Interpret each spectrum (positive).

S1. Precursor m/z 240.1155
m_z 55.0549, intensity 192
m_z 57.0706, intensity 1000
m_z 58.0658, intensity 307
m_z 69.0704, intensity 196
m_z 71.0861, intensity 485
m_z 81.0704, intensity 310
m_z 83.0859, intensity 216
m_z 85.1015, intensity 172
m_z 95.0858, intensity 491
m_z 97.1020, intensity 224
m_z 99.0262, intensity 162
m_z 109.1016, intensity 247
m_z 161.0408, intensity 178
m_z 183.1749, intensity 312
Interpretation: Ion formula probably C13H19ClNO+. (p = 0.54). Retention time: 9.5 min.
Fragment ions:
55.0549 = C4H7+ (C9H12ClNO lost)
57.0706 = C4H9+ (C9H10ClNO lost)
58.0658 = C3H8N+ (C10H11ClO lost)
69.0704 = C5H9+ (C8H10ClNO lost)
71.0861 = C5H11+ (C8H8ClNO lost)
81.0704 = C6H9+ (C7H10ClNO lost)
83.0859 = C6H11+ (C7H8ClNO lost)
85.1015 = C6H13+ (C7H6ClNO lost)
95.0858 = C7H11+ (C6H8ClNO lost)
97.1020 = C7H13+ (C6H6ClNO lost)
109.1016 = C8H13+ (C5H6ClNO lost)

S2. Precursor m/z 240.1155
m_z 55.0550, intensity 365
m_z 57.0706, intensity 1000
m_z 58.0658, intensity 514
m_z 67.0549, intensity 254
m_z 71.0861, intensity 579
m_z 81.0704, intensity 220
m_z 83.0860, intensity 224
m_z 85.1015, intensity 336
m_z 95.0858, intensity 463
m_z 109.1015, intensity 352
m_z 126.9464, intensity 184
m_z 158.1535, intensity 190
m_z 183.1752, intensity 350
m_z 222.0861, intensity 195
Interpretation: Ion formula probably C13H19ClNO+. (p = 0.80). Retention time: 9.5 min.
Fragment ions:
55.0550 = C4H7+ (C9H12ClNO lost)
57.0706 = C4H9+ (C9H10ClNO lost)
58.0658 = C3H8N+ (C10H11ClO lost)
67.0549 = C5H7+ (C8H12ClNO lost)
71.0861 = C5H11+ (C8H8ClNO lost)
81.0704 = C6H9+ (C7H10ClNO lost)
83.0860 = C6H11+ (C7H8ClNO lost)
85.1015 = C6H13+ (C7H6ClNO lost)
95.0858 = C7H11+ (C6H8ClNO lost)
109.1015 = C8H13+ (C5H6ClNO lost)

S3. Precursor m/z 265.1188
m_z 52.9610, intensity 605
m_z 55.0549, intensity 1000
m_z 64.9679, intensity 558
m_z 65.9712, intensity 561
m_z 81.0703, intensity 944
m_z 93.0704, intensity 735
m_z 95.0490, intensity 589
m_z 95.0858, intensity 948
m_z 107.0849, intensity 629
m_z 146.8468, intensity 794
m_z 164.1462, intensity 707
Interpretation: Ion formula probably C13H17N2O4+. (p = 0.80). Retention time: 9.5 min.
Fragment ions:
55.0549 = C4H7+
81.0703 = C6H9+ (C7H8N2O4 lost)
93.0704 = C7H9+ (C6H8N2O4 lost)
95.0490 = C6H7O+ (C7H10N2O3 lost)
95.0858 = C7H11+ (C6H6N2O4 lost)
107.0849 = C8H11+ (C5H6N2O4 lost)
Chance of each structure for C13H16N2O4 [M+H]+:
CCOC(=O)C1C(=O)C(=[N+]=[N-])C(=O)C2CCCCC21: 16%
not listed: 84%

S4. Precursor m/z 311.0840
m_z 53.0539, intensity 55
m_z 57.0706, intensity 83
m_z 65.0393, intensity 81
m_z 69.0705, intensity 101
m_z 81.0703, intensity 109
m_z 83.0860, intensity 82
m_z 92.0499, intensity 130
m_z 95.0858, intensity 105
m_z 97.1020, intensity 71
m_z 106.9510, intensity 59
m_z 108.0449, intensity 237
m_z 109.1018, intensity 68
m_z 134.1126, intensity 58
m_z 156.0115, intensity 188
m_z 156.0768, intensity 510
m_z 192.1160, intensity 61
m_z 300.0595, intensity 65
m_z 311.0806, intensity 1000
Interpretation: Tentatively Sulfadimethoxine, COc1cc(NS(=O)(=O)c2ccc(N)cc2)nc(OC)n1 or a related isomer (C12H14N4O4S, [M+H]+). (p = 0.65). Retention time: 9.5 min.
Fragment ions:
57.0706 = C4H9+
65.0393 = C5H5+
69.0705 = C5H9+
81.0703 = C6H9+
83.0860 = C6H11+
92.0499 = C6H6N+
95.0858 = C7H11+
108.0449 = C6H6NO+
109.1018 = C8H13+
156.0115 = C6H6NO2S+ (C6H9N3O2 lost)
156.0768 = C6H10N3O2+ (C6H5NO2S lost)
311.0806 = precursor
Chance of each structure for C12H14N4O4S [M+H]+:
Sulfadimethoxine, COc1cc(NS(=O)(=O)c2ccc(N)cc2)nc(OC)n1: 23%
Sulfadoxine, COc1ncnc(NS(=O)(=O)c2ccc(N)cc2)c1OC: 6%
not listed: 71%

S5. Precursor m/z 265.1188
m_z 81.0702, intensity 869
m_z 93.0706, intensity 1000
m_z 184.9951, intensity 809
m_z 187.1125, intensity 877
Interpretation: Ion formula probably C13H17N2O4+. (p = 0.54). Retention time: 9.5 min.
Fragment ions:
81.0702 = C6H9+ (C7H8N2O4 lost)
93.0706 = C7H9+ (C6H8N2O4 lost)

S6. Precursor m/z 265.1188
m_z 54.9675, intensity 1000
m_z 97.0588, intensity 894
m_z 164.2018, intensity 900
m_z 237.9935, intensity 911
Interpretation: Ion formula probably C13H17N2O4+. A better scan would help confirm this. Retention time: 9.5 min.

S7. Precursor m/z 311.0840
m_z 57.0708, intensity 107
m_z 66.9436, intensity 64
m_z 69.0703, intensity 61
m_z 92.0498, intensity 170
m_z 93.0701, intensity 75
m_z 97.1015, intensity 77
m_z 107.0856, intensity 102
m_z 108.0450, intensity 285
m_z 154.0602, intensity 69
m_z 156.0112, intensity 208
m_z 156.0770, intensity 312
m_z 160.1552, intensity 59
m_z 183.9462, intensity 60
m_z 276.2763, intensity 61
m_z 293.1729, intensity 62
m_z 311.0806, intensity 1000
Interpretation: Fragments with one fitting formula: 107.0856 C8H11+, 97.1015 C7H13+, 93.0701 C7H9+, 92.0498 C6H6N+, 69.0703 C5H9+. Retention time: 9.5 min.

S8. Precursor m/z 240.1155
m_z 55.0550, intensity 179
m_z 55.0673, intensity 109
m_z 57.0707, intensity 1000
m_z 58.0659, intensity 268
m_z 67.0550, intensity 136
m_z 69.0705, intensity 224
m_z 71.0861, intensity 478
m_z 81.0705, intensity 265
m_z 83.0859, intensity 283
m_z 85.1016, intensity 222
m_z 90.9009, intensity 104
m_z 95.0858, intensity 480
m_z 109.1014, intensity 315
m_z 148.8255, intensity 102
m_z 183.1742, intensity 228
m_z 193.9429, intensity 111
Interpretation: Ion formula probably C13H19ClNO+. (p = 0.80). Retention time: 9.6 min.
Fragment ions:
55.0550 = C4H7+ (C9H12ClNO lost)
57.0707 = C4H9+ (C9H10ClNO lost)
58.0659 = C3H8N+ (C10H11ClO lost)
67.0550 = C5H7+ (C8H12ClNO lost)
69.0705 = C5H9+ (C8H10ClNO lost)
71.0861 = C5H11+ (C8H8ClNO lost)
81.0705 = C6H9+ (C7H10ClNO lost)
83.0859 = C6H11+ (C7H8ClNO lost)
85.1016 = C6H13+ (C7H6ClNO lost)
95.0858 = C7H11+ (C6H8ClNO lost)
109.1014 = C8H13+ (C5H6ClNO lost)

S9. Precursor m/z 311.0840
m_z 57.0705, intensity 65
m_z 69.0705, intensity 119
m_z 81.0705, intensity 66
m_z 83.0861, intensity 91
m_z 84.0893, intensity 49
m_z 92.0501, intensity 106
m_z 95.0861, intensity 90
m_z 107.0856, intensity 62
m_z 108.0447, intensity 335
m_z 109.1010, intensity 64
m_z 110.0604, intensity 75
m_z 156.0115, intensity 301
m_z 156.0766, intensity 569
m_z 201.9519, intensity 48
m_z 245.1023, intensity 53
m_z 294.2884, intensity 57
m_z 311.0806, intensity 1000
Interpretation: Tentatively Sulfadimethoxine, COc1cc(NS(=O)(=O)c2ccc(N)cc2)nc(OC)n1 or a related isomer (C12H14N4O4S, [M+H]+). (p = 0.66). Retention time: 9.6 min.
Fragment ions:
57.0705 = C4H9+
69.0705 = C5H9+
81.0705 = C6H9+
83.0861 = C6H11+
92.0501 = C6H6N+
95.0861 = C7H11+
107.0856 = C8H11+
108.0447 = C6H6NO+
109.1010 = C8H13+
110.0604 = C6H8NO+
156.0115 = C6H6NO2S+ (C6H9N3O2 lost)
156.0766 = C6H10N3O2+ (C6H5NO2S lost)
311.0806 = precursor
Chance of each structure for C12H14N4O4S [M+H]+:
Sulfadimethoxine, COc1cc(NS(=O)(=O)c2ccc(N)cc2)nc(OC)n1: 24%
Sulfadoxine, COc1ncnc(NS(=O)(=O)c2ccc(N)cc2)c1OC: 6%
not listed: 70%

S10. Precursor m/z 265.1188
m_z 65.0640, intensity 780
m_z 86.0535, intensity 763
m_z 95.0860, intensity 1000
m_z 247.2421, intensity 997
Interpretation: Ion formula probably C13H17N2O4+. A better scan would help confirm this. Retention time: 9.6 min.

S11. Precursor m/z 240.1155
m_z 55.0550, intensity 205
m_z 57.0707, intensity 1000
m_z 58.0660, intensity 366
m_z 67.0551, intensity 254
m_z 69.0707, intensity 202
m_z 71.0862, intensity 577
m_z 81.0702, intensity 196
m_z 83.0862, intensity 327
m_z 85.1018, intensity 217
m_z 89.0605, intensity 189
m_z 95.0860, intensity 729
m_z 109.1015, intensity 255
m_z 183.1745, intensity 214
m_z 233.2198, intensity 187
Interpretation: Ion formula probably C13H19ClNO+. (p = 0.80). Retention time: 9.6 min.
Fragment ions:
55.0550 = C4H7+ (C9H12ClNO lost)
57.0707 = C4H9+ (C9H10ClNO lost)
58.0660 = C3H8N+ (C10H11ClO lost)
67.0551 = C5H7+ (C8H12ClNO lost)
69.0707 = C5H9+ (C8H10ClNO lost)
71.0862 = C5H11+ (C8H8ClNO lost)
81.0702 = C6H9+ (C7H10ClNO lost)
83.0862 = C6H11+ (C7H8ClNO lost)
85.1018 = C6H13+ (C7H6ClNO lost)
95.0860 = C7H11+ (C6H8ClNO lost)
109.1015 = C8H13+ (C5H6ClNO lost)

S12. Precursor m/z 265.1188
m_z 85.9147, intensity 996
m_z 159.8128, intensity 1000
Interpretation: Ion formula probably C13H17N2O4+. A better scan would help confirm this. Retention time: 9.6 min.

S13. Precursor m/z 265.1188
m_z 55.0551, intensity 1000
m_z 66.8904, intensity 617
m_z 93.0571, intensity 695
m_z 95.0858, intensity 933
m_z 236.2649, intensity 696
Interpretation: Ion formula probably C13H17N2O4+. (p = 0.64). Retention time: 9.6 min.
Fragment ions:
55.0551 = C4H7+
93.0571 = C6H7N+•
95.0858 = C7H11+ (C6H6N2O4 lost)
Chance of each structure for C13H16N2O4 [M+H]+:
4-(cyclohexylamino)-3-nitrobenzoic acid, O=C(O)c1ccc(NC2CCCCC2)c([N+](=O)[O-])c1: 26%
not listed: 74%

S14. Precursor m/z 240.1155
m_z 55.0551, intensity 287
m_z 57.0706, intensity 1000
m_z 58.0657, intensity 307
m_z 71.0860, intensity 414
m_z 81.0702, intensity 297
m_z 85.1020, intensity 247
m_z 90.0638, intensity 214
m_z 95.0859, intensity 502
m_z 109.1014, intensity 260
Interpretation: Ion formula probably C13H19ClNO+. (p = 0.80). Retention time: 9.6 min.
Fragment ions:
55.0551 = C4H7+ (C9H12ClNO lost)
57.0706 = C4H9+ (C9H10ClNO lost)
58.0657 = C3H8N+ (C10H11ClO lost)
71.0860 = C5H11+ (C8H8ClNO lost)
81.0702 = C6H9+ (C7H10ClNO lost)
85.1020 = C6H13+ (C7H6ClNO lost)
95.0859 = C7H11+ (C6H8ClNO lost)
109.1014 = C8H13+ (C5H6ClNO lost)

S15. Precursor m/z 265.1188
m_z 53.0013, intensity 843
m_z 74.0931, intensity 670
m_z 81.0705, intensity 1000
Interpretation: Ion C13H17N2O4+, likely [M+H]+ of C13H16N2O4; structure open. A better scan would help confirm this. (p = 0.83). Retention time: 9.6 min.
Fragment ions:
53.0013 = C3HO+
81.0705 = C6H9+ (C7H8N2O4 lost)

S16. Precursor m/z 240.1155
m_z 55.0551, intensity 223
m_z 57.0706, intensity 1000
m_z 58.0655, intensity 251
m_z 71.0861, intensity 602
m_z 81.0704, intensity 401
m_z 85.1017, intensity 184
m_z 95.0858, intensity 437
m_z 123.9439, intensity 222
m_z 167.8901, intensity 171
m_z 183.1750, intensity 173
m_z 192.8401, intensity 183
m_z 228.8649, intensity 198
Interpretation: Ion C13H19ClNO+, likely [M+H]+ of C13H18ClNO; structure open. A better scan would help confirm this. (p = 0.77). Retention time: 9.7 min.
Fragment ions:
55.0551 = C4H7+ (C9H12ClNO lost)
57.0706 = C4H9+ (C9H10ClNO lost)
58.0655 = C3H8N+ (C10H11ClO lost)
71.0861 = C5H11+ (C8H8ClNO lost)
81.0704 = C6H9+ (C7H10ClNO lost)
85.1017 = C6H13+ (C7H6ClNO lost)
95.0858 = C7H11+ (C6H8ClNO lost)

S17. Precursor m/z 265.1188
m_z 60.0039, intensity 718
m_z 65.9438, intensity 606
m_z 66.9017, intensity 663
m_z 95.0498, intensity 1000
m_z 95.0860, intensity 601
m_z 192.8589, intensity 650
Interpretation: Ion formula C13H17N2O4+; adduct and structure open. A better scan would help confirm this. Retention time: 9.7 min.

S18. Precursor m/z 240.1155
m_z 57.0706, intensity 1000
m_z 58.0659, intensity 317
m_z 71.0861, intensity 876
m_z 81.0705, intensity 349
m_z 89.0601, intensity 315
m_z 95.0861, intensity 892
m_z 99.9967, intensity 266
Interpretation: Ion C13H19ClNO+, likely [M+H]+ of C13H18ClNO; structure open. A better scan would help confirm this. (p = 0.77). Retention time: 9.7 min.
Fragment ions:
57.0706 = C4H9+ (C9H10ClNO lost)
58.0659 = C3H8N+ (C10H11ClO lost)
71.0861 = C5H11+ (C8H8ClNO lost)
81.0705 = C6H9+ (C7H10ClNO lost)
95.0861 = C7H11+ (C6H8ClNO lost)

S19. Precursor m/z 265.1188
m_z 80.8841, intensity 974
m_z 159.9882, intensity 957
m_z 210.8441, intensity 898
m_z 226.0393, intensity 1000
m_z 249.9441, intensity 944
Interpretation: Ion formula probably C13H17N2O4+. A better scan would help confirm this. Retention time: 9.7 min.

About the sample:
Source given for the study: chemicals
Mass spectrometer: Q Exactive Plus
Preparation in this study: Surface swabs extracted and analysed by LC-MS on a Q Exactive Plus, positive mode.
Study design: Swabs were taken from surfaces such as door handles, a microwave door, a stair handrail, taps and a water fountain, and analysed by LC-MS. The design compares surface types, with blanks, pooled QC and a standard mix as controls.
Run details: method: positive mode, Q Exactive Plus; setting: water fountain; material: surface swab
Data set: 06242021-swab-project- -run-by
Repository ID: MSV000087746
